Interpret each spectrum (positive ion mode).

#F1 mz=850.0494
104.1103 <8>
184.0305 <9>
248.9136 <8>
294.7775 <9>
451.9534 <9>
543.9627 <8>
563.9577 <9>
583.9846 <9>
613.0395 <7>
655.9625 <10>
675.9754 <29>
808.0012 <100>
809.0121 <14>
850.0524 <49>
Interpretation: Neutral losses: C3H6 to 808.0012. Elutes at 8.1 min.

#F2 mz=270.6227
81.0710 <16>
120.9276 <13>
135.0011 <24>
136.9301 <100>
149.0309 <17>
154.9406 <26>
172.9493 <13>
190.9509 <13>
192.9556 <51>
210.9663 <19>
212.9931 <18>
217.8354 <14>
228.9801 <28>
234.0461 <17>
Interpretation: Likely inorganic or metal-containing ion. This scan alone may not settle the call. Estimated probability 0.78. Elutes at 8.2 min.

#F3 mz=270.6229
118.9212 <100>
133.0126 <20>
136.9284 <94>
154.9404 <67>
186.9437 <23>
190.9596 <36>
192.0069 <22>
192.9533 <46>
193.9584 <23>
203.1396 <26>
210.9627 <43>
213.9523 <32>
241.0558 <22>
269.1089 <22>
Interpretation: Likely inorganic or metal-containing ion. This scan alone may not settle the call. Estimated probability 0.78. Elutes at 8.2 min.

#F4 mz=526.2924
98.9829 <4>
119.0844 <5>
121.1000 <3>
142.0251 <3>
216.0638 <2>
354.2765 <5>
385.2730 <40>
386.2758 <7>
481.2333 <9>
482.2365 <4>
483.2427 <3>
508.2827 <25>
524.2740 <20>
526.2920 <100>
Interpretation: Likely formula C27H44NO7P ([M+H]+, ion C27H45NO7P+). Class: Glycerophospholipids. Estimated probability 0.95. Elutes at 8.2 min.
Annotated peaks: 98.9829: H4O4P+; 119.0844: C9H11+; 121.1000: C9H13+; 142.0251: C2H9NO4P+; 216.0638: C12H10NO3+; 385.2730: C25H37O3+ (C2H8NO4P lost); 481.2333: C25H38O7P+ (C2H7N lost); 508.2827: C27H43NO6P+ (H2O lost); 526.2920: C27H45NO7P+ precursor

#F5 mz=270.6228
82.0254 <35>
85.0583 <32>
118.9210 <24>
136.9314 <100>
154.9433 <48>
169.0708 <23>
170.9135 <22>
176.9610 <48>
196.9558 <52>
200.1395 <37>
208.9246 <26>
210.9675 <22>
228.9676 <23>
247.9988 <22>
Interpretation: Likely inorganic or metal-containing ion. This scan alone may not settle the call. Estimated probability 0.78. Elutes at 8.2 min.

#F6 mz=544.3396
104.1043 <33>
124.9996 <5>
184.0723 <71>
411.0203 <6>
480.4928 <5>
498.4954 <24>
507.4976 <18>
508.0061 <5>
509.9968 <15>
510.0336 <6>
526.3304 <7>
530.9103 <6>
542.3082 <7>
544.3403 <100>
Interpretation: Likely formula C28H50NO7P ([M+H]+, ion C28H51NO7P+). Elutes at 8.2 min.

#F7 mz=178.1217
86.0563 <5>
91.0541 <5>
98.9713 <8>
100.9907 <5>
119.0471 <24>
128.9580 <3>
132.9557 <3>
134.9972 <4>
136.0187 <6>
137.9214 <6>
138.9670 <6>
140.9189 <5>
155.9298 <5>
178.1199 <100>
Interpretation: Tentative composition C11H16NO+. Elutes at 8.3 min.

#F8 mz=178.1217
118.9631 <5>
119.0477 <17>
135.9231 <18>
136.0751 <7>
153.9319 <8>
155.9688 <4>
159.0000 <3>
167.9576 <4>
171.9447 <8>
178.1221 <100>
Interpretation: The ion is C11H16NO+. This scan alone may not settle the call. Elutes at 8.3 min.

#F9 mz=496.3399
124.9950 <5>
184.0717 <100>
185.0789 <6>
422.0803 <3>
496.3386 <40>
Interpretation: The ion is C24H51NO7P+. Class: Glycerophospholipids. This scan alone may not settle the call. Estimated probability 0.97. Elutes at 8.3 min.
Annotated peaks: 184.0717: C5H15NO4P+; 185.0789: C9H13O4+; 496.3386: C24H51NO7P+ precursor

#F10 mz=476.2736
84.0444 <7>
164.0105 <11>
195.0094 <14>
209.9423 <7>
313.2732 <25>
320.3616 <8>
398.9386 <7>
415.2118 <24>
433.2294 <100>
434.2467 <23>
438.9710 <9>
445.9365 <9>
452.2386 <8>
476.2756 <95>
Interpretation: Tentatively the lipid LPE 16:0 (C21H44NO7P, [M+Na]+). Estimated probability 0.60. Elutes at 8.4 min.
Annotated peaks: 84.0444: C4H6NO+; 313.2732: C19H37O3+ (C2H7NNaO4P lost); 433.2294: C19H39NaO7P+ (C2H5N lost); 476.2756: C21H44NNaO7P+ precursor

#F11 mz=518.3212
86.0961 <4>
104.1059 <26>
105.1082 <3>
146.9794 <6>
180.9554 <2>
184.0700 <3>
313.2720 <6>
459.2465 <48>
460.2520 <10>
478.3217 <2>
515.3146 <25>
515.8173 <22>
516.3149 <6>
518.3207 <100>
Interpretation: Probably LPC 16:0, C24H50NO7P, as [M+Na]+. Estimated probability 0.88. Elutes at 8.4 min.
Annotated peaks: 86.0961: C5H12N+; 104.1059: C5H14NO+; 146.9794: C2H5NaO4P+; 313.2720: C19H37O3+; 459.2465: C21H41NaO7P+ (C3H9N lost); 518.3207: C24H50NNaO7P+ precursor

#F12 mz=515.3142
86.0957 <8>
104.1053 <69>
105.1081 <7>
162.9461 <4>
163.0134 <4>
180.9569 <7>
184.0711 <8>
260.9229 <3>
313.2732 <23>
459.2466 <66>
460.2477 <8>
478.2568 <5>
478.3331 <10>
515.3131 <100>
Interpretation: Neutral losses: C4H8 to 459.2466. Formula candidates: C26H47N2O6S+ (score 0.13, explains 62%). Elutes at 8.4 min.

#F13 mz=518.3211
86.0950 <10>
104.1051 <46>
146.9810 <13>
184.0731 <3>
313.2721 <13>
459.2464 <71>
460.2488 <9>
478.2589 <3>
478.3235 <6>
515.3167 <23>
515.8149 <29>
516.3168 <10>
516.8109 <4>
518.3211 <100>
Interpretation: Probably LPC 16:0, C24H50NO7P, as [M+Na]+. Estimated probability 0.88. Elutes at 8.4 min.
Annotated peaks: 86.0950: C5H12N+; 104.1051: C5H14NO+; 146.9810: C2H5NaO4P+; 313.2721: C19H37O3+; 459.2464: C21H41NaO7P+ (C3H9N lost); 518.3211: C24H50NNaO7P+ precursor

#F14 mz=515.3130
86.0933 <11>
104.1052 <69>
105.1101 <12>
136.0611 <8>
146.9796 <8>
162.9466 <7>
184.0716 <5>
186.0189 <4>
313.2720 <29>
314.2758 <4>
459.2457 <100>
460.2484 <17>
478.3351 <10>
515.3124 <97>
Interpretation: Neutral losses: C4H8 to 459.2457. Elutes at 8.4 min.

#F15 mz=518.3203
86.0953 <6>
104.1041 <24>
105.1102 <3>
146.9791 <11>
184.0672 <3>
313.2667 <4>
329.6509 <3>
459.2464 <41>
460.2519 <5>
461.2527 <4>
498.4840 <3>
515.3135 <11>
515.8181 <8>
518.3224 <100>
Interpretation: Tentatively the lipid LPC 16:0 (C24H50NO7P, [M+Na]+). Elutes at 8.5 min.

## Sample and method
Organism or sample type: Mus musculus
Mass spectrometer: Bruker impact HD (Q-TOF)
Study design: Untargeted metabolomics of maternal and fetal samples from mice at embryonic day 15.5 in a maternal immune stimulation (MIA) pregnancy model.
Sample: time: embryonic day 15.5
Data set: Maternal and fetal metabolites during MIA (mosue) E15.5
Keywords: pregnancy, microbiome, fetomaternal, E15.5
